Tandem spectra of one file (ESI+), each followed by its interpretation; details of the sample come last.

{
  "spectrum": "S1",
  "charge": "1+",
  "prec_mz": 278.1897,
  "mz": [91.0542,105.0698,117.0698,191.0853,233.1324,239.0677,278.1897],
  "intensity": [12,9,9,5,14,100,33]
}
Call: Ion formula C20H24N+; adduct and structure open. Some main peaks are unassigned, so the spectrum may be mixed. Retention time: 233 s.

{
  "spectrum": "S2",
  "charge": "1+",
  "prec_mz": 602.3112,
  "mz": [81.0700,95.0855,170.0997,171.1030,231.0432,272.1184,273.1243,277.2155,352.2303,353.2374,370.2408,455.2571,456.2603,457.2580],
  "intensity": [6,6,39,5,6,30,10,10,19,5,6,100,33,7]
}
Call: Best ion formula, uncertain: C28H48N3O9S+. Another ion of the same compound would help confirm this. Retention time: 241 s.
Peak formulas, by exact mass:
- m/z 455.2571 C23H39N2O5S+ loss of C5H9NO4
- m/z 370.2408 C20H36NO3S+
- m/z 353.2374 C17H37O5S+
- m/z 352.2303 C20H34NO2S+
- m/z 277.2155 C18H29O2+
- m/z 272.1184 C18H14N3+
- m/z 170.0997 C9H16NS+
- m/z 95.0855 C7H11+
- m/z 81.0700 C6H9+

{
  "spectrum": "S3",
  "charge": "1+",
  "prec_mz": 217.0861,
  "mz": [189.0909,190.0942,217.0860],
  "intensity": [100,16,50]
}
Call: Best ion formula, uncertain: C13H13O3+. Retention time: 234 s.
Peak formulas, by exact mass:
- m/z 217.0860 C13H13O3+ (precursor)
- m/z 189.0909 C12H13O2+ loss of CO

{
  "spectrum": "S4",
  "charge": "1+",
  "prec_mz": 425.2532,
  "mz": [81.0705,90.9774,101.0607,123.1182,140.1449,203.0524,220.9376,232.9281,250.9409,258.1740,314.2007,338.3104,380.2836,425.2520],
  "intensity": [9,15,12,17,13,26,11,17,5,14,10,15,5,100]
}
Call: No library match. No confident formula. Low-mass fragments fit 101.0607 C5H9O2+, 81.0705 C6H9+. Retention time: 235 s.

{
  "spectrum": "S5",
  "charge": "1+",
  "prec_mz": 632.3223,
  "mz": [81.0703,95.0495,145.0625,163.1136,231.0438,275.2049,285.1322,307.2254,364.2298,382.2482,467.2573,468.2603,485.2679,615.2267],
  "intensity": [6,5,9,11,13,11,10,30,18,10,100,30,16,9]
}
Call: Best ion formula, uncertain: C29H50N3O10S+. A better scan would help confirm this. Retention time: 238 s.
Peak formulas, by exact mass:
- m/z 485.2679 C24H41N2O6S+ loss of C5H9NO4
- m/z 364.2298 C21H34NO2S+
- m/z 275.2049 C15H31O2S+
- m/z 95.0495 C6H7O+
- m/z 81.0703 C6H9+

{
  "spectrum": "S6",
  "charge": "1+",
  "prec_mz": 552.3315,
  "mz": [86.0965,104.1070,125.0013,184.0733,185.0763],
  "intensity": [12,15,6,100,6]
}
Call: A weak lead: LPC 18:2;O2, C26H50NO9P, [M+H]+. Retention time: 235 s.
Peak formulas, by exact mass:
- m/z 184.0733 C5H15NO4P+
- m/z 104.1070 C5H14NO+
- m/z 86.0965 C5H12N+

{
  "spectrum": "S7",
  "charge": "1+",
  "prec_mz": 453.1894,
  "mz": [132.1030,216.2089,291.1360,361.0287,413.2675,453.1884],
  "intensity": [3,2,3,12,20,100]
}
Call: Best ion formula, uncertain: C24H30NaO7+. Another ion of the same compound would help confirm this. Retention time: 238 s.

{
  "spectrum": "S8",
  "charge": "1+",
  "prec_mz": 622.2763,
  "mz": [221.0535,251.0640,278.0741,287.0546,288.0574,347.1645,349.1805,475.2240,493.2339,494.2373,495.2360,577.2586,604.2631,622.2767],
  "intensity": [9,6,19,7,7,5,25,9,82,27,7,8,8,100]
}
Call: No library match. Ranked ion formulas (unconfirmed): C33H40N3O9+ (score 0.15, explains 93%). Mass differences fit C5H7NO3 to 493.2339. Retention time: 233 s.

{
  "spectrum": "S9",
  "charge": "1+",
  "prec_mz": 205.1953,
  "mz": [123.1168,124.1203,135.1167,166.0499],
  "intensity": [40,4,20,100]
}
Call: Best ion formula, uncertain: C15H25+. Some main peaks are unassigned, so the spectrum may be mixed. Retention time: 240 s.

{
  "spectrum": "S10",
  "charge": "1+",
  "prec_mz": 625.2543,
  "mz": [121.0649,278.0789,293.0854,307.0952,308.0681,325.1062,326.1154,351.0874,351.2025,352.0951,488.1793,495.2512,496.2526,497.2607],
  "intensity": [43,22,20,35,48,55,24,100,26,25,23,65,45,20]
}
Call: [M+H]+ of C36H36N2O8; a weak lead is Grossamide or its isomer, COc1cc(C2Oc3c(OC)cc(C=CC(=O)NCCc4ccc(O)cc4)cc3C2C(=O)NCCc2ccc(O)cc2)ccc1O or something close to it. Retention time: 240 s.
Structure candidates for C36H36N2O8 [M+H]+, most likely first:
- Grossamide or its isomer, COc1cc(C2Oc3c(OC)cc(C=CC(=O)NCCc4ccc(O)cc4)cc3C2C(=O)NCCc2ccc(O)cc2)ccc1O 0.22
- COc1cc(C=C(C(=O)NCCc2ccc(O)cc2)C(=Cc2ccc(O)c(OC)c2)C(=O)NCCc2ccc(O)cc2)ccc1O 0.04
- none of these 0.74
Peak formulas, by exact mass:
- m/z 496.2526 C35H32N2O+•
- m/z 352.0951 C23H14NO3+
- m/z 351.0874 C20H15O6+
- m/z 326.1154 C19H18O5+•
- m/z 325.1062 C19H17O5+
- m/z 308.0681 C18H12O5+•
- m/z 307.0952 C19H15O4+
- m/z 293.0854 C21H11NO+•
- m/z 278.0789 C14H14O6+•
- m/z 121.0649 C8H9O+

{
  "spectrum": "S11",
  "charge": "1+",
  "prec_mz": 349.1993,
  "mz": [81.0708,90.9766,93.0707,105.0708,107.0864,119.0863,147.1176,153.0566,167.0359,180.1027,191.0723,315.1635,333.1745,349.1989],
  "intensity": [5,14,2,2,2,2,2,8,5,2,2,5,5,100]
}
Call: Best ion formula, uncertain: C20H29O5+. A better scan would help confirm this. Retention time: 234 s.

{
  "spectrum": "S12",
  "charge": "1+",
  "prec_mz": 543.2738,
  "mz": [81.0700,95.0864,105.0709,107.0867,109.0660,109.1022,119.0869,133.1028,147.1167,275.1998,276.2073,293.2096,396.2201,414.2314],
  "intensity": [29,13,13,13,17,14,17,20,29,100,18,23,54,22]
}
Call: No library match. No confident formula. Mass differences fit C5H7NO3 to 414.2314. Low-mass fragments fit 147.1167 C11H15+, 109.1022 C8H13+, 95.0864 C7H11+, 81.0700 C6H9+. Retention time: 236 s.

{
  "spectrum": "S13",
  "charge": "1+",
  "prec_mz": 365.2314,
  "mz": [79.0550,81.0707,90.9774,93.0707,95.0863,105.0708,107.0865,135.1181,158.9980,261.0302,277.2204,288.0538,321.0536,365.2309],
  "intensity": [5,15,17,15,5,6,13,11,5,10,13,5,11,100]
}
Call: Best ion formula, uncertain: C21H33O5+. Retention time: 238 s.

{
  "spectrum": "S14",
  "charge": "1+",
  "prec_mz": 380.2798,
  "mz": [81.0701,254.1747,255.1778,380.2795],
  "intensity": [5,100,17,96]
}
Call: Best ion formula, uncertain: C22H38NO4+. Retention time: 234 s.
Peak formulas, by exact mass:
- m/z 380.2795 C22H38NO4+ (precursor)
- m/z 254.1747 C14H24NO3+ loss of C8H14O
- m/z 81.0701 C6H9+

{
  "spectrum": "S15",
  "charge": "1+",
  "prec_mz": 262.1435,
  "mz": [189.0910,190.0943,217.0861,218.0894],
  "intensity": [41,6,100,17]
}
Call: Best ion formula, uncertain: C15H20NO3+. Retention time: 234 s.
Peak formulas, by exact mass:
- m/z 217.0861 C13H13O3+ loss of C2H7N
- m/z 189.0910 C12H13O2+ loss of C3H7NO

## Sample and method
Organism or sample type: Zea mays with Bacillus subtilis
Acquired on: Q-Exactive
Preparation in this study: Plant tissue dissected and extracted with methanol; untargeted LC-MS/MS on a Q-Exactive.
Extract: methanol
Material: corn plant tissue
Treatment: Bacillus subtilis inoculation
Dataset: Corn-Bacillus Interaction V
